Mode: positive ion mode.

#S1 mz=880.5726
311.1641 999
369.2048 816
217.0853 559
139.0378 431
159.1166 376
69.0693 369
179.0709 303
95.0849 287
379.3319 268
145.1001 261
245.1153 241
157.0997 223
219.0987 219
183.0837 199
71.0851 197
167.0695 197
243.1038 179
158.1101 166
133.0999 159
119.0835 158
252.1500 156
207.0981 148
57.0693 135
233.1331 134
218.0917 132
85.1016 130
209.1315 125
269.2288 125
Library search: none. No formula scored well. By mass alone: 159.1166 C12H15+, 145.1001 C11H13+, 95.0849 C7H11+, 85.1016 C6H13+, 71.0851 C5H11+, 69.0693 C5H9+, 57.0693 C4H9+. RT 503 s.

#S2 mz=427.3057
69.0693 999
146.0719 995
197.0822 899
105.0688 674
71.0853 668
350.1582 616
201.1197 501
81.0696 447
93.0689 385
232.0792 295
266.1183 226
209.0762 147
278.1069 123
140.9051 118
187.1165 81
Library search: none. No formula scored well. By mass alone: 93.0689 C7H9+, 81.0696 C6H9+, 71.0853 C5H11+, 69.0693 C5H9+. RT 505 s.

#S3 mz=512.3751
69.0693 999 C5H9+
379.3357 665 C28H43+ (loss of C4H7NO4)
253.1945 393 C19H25+
57.0693 373 C4H9+
83.0856 311 C6H11+
134.0444 295 C4H8NO4+
159.1164 271 C12H15+
121.1012 260 C9H13+
125.1321 251 C9H17+
161.1320 195 C12H17+
199.1478 177 C15H19+
107.0850 165 C8H11+
95.0853 158 C7H11+
255.2111 143 C19H27+
135.1169 143 C10H15+
147.1175 139 C11H15+
81.0697 132 C6H9+
145.1012 127 C11H13+
131.0850 112 C10H11+
215.1789 110 C16H23+
149.1324 107 C11H17+
185.1324 104 C14H17+
213.1644 104 C16H21+
175.1489 104
309.2563 97 C23H33+
67.0533 93 C5H7+
71.0853 87 C5H11+
173.1327 86 C13H17+
Best ion formula, uncertain: C32H50NO4+. RT 505 s.
Candidates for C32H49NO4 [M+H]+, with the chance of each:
  1-(ergostan-3beta-yl)-aspartate, CC(C)C(C)C=CC(C)C1CCC2C3=CC=C4CC(OC(=O)C(N)CC(=O)O)CCC4(C)C3CCC21C (0.29)
  something else (0.71)

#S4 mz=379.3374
69.0695 999 C5H9+
57.0694 186 C4H9+
41.0381 157 C3H5+
55.0537 156 C4H7+
83.0853 122 C6H11+
81.0698 104 C6H9+
105.0695 103 C8H9+
93.0695 90 C7H9+
159.1164 82 C12H15+
145.1007 79 C11H13+
95.0850 71 C7H11+
107.0848 67 C8H11+
67.0537 67 C5H7+
117.0697 61 C9H9+
91.0534 58 C7H7+
131.0851 57 C10H11+
79.0539 45 C6H7+
133.1009 44 C10H13+
Composition C28H43+; not identified further. Class: Steroids and steroid derivatives. This scan alone may not settle the call. RT 506 s.
Candidates, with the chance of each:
  Ergosterol, CC(C)C(C)C=CC(C)C1CCC2C3=CC=C4CC(O)CCC4(C)C3CCC21C as [M+H-H2O]+ (0.23)
  CC(C)C(C)C=CC(C)C1CCC2C3C(O)C=C4CC(O)CCC4(C)C3CCC12C as [M+H-2H2O]+ (0.07)
  CC1=C(C=CC2=CCCC3(C)C2CCC3C(C)C=CC(C)C(C)C)CC(O)CC1 as [M+H-H2O]+ (0.04)
  ergosta-7,22-diene-3beta,6beta-diol, CC(C)C(C)C=CC(C)C1CCC2C3=CC(O)C4CC(O)CCC4(C)C3CCC21C as [M+H-2H2O]+ (0.03)
  something else (0.63)

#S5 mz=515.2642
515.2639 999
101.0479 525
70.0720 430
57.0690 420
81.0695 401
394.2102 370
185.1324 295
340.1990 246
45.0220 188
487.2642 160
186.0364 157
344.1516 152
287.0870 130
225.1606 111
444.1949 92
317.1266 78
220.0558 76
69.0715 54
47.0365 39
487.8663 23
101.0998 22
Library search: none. No formula scored well. Mass differences fit CO to 487.2642. By mass alone: 81.0695 C6H9+, 57.0690 C4H9+. RT 507 s.

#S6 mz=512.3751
379.3356 999 C28H43+ (loss of C4H7NO4)
134.0449 136 C4H8NO4+ (piece *OC(=O)C(N)CC(=O)O)
253.1949 136 C19H25+
512.3730 108 C32H50NO4+ precursor
309.2567 88 C23H33+
69.0695 74 C5H9+
125.1318 63 C9H17+ (piece *C(C)C=CC(C)C(C)C)
57.0692 57 C4H9+
295.2417 54 C22H31+
271.2428 41 C20H31+
Likely 1-(ergostan-3beta-yl)-aspartate, CC(C)C(C)C=CC(C)C1CCC2C3=CC=C4CC(OC(=O)C(N)CC(=O)O)CCC4(C)C3CCC21C (C32H49NO4, [M+H]+). Class: Steroids and steroid derivatives. RT 507 s.
Candidates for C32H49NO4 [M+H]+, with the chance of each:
  1-(ergostan-3beta-yl)-aspartate, CC(C)C(C)C=CC(C)C1CCC2C3=CC=C4CC(OC(=O)C(N)CC(=O)O)CCC4(C)C3CCC21C (0.73)
  something else (0.27)

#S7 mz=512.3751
69.0692 999 C5H9+
379.3357 632 C28H43+ (loss of C4H7NO4)
57.0693 392 C4H9+
253.1946 355 C19H25+
134.0447 347 C4H8NO4+
125.1320 309 C9H17+
83.0853 259 C6H11+
159.1161 230 C12H15+
107.0847 174 C8H11+
149.1325 154 C11H17+
309.2565 149 C23H33+
95.0848 146 C7H11+
131.0853 143 C10H11+
121.1011 123 C9H13+
145.1002 113 C11H13+
255.2106 110 C19H27+
133.1010 103 C10H13+
173.1317 98 C13H17+
147.1168 98 C11H15+
81.0694 98 C6H9+
175.1477 97 C13H19+
135.1162 97 C10H15+
199.1476 95 C15H19+
161.1320 94 C12H17+
295.2416 89 C22H31+
109.1016 87 C8H13+
201.1629 86 C15H21+
283.2434 74
Best ion formula, uncertain: C32H50NO4+. RT 508 s.
Candidates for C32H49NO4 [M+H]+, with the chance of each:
  1-(ergostan-3beta-yl)-aspartate, CC(C)C(C)C=CC(C)C1CCC2C3=CC=C4CC(OC(=O)C(N)CC(=O)O)CCC4(C)C3CCC21C (0.29)
  something else (0.71)

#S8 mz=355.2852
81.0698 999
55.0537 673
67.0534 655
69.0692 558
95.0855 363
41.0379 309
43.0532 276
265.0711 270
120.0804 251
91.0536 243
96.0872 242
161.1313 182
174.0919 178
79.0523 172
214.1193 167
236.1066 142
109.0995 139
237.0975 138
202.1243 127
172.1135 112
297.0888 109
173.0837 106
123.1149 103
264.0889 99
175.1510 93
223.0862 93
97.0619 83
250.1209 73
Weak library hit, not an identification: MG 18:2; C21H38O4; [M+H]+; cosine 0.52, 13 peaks. No formula scored well. By mass alone: 120.0804 C8H10N+, 95.0855 C7H11+, 91.0536 C7H7+, 81.0698 C6H9+, 69.0692 C5H9+, 67.0534 C5H7+, 55.0537 C4H7+, 43.0532 C3H7+, 41.0379 C3H5+. Often a marker: 120.0804 (phenylalanine immonium), 91.0536 (benzyl or tropylium); isomers are possible. RT 509 s.

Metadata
Listed for the study as a whole: Aspergillus parvulus, Aspergillus christenseniae, Talaromyces islandicus, Penicillium cf. griseofulvum
Mass spectrometer: 6545 Q-TOF LC/MS
Study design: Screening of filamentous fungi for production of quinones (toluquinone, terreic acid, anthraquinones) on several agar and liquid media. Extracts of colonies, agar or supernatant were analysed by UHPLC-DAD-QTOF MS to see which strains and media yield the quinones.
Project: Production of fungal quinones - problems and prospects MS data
